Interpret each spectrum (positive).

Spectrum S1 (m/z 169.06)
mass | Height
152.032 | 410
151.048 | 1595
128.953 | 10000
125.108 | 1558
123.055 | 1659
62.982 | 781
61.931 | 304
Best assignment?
No confident formula. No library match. RT 12.2 min.

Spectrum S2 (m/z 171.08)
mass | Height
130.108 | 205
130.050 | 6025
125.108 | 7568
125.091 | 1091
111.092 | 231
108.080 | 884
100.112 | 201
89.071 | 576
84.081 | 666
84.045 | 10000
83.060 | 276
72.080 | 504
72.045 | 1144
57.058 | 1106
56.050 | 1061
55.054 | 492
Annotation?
Fragments with one fitting formula: 108.080 C7H10N+. No confident formula. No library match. RT 12.3 min.

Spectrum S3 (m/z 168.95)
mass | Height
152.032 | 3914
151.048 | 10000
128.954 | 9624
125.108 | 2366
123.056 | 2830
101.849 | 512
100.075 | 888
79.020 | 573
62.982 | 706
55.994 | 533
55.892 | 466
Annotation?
No confident formula. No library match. RT 12.3 min.

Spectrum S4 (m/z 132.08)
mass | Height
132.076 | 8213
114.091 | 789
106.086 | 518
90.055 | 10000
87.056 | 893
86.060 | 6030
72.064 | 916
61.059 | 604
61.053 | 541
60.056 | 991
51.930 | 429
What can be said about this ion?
No confident formula. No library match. RT 12.4 min.

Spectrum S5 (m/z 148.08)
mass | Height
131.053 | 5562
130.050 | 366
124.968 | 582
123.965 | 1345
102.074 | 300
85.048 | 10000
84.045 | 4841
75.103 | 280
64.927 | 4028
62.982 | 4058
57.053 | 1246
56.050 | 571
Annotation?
Best ion formula, uncertain: C5H11N2O3+. What was isolated is the M+1 isotope of that ion. RT 12.3 min.

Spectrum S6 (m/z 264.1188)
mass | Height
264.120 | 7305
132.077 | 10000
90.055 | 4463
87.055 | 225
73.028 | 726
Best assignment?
Fragments with one fitting formula: 90.055 C3H8NO2+, 73.028 C3H5O2+. No confident formula. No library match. RT 12.3 min.

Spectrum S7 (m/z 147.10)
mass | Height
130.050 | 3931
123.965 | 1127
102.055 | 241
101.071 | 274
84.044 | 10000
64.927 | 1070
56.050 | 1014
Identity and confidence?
No confident formula. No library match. RT 12.3 min.

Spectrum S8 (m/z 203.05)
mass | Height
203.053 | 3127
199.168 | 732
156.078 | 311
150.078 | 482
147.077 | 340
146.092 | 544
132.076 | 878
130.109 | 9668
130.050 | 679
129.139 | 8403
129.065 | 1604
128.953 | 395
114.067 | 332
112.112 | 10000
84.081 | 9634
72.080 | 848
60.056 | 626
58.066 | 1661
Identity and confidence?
Fragments with one fitting formula: 130.050 C5H8NO3+, 84.081 C5H10N+, 72.080 C4H10N+, 58.066 C3H8N+. Possible markers: 84.081 (lysine or pipecolate immonium). No confident formula. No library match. RT 12.3 min.

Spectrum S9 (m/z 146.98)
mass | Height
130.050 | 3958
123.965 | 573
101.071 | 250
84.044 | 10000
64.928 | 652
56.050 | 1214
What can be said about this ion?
No confident formula. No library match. RT 12.4 min.

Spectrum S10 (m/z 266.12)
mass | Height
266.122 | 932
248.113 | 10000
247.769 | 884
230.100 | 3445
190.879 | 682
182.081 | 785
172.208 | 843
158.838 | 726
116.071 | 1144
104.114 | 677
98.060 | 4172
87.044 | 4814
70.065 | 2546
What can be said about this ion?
Fragments with one fitting formula: 116.071 C5H10NO2+, 98.060 C5H8NO+, 87.044 C4H7O2+, 70.065 C4H8N+. Possible markers: 70.065 (proline immonium). No confident formula. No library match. RT 12.4 min.

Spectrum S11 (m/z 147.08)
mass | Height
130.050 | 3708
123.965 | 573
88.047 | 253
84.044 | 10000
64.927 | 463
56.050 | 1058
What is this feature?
No confident formula. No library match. RT 12.4 min.

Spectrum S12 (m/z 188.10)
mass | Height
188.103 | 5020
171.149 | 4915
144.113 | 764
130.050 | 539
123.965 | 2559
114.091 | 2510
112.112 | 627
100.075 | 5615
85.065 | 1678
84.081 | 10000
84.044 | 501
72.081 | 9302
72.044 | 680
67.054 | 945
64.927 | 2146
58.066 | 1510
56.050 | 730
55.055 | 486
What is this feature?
Fragments with one fitting formula: 58.066 C3H8N+. No confident formula. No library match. RT 12.2 min.

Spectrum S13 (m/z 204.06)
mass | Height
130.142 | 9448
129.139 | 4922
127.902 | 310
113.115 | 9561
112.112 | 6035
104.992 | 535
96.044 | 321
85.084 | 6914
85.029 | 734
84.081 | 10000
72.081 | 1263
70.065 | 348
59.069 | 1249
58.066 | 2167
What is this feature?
No confident formula. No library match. RT 12.3 min.

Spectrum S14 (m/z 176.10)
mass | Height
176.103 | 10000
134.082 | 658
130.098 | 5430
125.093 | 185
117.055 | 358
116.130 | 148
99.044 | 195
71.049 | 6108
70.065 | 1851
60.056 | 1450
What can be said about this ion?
No confident formula. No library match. RT 12.4 min.

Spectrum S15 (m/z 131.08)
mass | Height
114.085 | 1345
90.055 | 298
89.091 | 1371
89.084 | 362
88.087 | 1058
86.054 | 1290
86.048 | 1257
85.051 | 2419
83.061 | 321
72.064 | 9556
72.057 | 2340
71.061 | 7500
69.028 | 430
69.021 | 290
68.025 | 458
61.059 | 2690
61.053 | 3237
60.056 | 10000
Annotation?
Fragments with one fitting formula: 71.061 C3H7N2+. No confident formula. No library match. RT 12.3 min.

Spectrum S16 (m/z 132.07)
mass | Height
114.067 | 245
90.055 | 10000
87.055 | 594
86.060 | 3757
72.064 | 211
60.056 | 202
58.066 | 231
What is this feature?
No confident formula. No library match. RT 12.4 min.

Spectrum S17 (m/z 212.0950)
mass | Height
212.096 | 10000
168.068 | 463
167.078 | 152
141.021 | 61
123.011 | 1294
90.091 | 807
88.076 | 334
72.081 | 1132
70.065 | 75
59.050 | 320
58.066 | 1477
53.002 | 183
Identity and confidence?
Fragments with one fitting formula: 90.091 C4H12NO+, 88.076 C4H10NO+, 72.081 C4H10N+, 70.065 C4H8N+, 59.050 C3H7O+, 58.066 C3H8N+. No confident formula. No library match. RT 12.3 min.

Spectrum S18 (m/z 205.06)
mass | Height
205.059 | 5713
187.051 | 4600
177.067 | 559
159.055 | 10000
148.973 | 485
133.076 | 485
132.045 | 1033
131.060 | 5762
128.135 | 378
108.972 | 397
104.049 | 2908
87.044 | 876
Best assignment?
Fragments with one fitting formula: 131.060 C8H7N2+, 104.049 C7H6N+, 87.044 C4H7O2+. No confident formula. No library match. RT 12.3 min.

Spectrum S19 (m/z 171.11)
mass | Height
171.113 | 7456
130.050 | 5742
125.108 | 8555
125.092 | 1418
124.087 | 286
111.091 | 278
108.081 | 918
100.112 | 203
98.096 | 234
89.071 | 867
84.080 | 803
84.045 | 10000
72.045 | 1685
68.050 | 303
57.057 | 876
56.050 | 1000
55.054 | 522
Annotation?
Fragments with one fitting formula: 89.071 C3H9N2O+. No confident formula. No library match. RT 12.4 min.

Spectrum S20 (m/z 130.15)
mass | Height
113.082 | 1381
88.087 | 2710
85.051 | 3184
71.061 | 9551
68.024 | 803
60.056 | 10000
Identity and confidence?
No confident formula. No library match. RT 12.2 min.

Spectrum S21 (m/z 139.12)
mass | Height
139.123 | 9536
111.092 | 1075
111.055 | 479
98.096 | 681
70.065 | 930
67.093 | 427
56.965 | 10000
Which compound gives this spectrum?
No confident formula. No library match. RT 12.4 min.

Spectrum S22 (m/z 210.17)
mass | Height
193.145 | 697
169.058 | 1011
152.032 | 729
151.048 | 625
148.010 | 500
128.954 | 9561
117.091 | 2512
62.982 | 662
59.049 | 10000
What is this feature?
No confident formula. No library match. RT 12.2 min.

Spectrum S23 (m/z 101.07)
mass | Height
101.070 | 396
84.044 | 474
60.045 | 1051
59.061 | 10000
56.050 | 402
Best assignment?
Fragments with one fitting formula: 60.045 C2H6NO+, 59.061 C2H7N2+. No confident formula. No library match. RT 12.4 min.

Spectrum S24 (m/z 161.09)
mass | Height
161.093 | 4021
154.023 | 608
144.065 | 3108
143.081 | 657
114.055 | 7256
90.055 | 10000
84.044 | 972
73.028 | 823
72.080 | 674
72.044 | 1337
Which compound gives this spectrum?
Fragments with one fitting formula: 144.065 C6H10NO3+, 143.081 C6H11N2O2+, 90.055 C3H8NO2+, 73.028 C3H5O2+, 72.080 C4H10N+. No confident formula. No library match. RT 12.2 min.

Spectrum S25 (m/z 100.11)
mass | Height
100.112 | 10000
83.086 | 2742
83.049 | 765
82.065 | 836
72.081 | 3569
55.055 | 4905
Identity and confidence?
No confident formula. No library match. RT 12.4 min.

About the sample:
Organism: Homo sapiens
Mass spectrometer: Q Exactive
Smoking: ExSmoker
Method: pHILIC, Q Exactive, positive mode MS/MS
Material: urine
Extract: chloroform/methanol/water (1:3:1)
Clinical group: resistant hypertension patients
Project: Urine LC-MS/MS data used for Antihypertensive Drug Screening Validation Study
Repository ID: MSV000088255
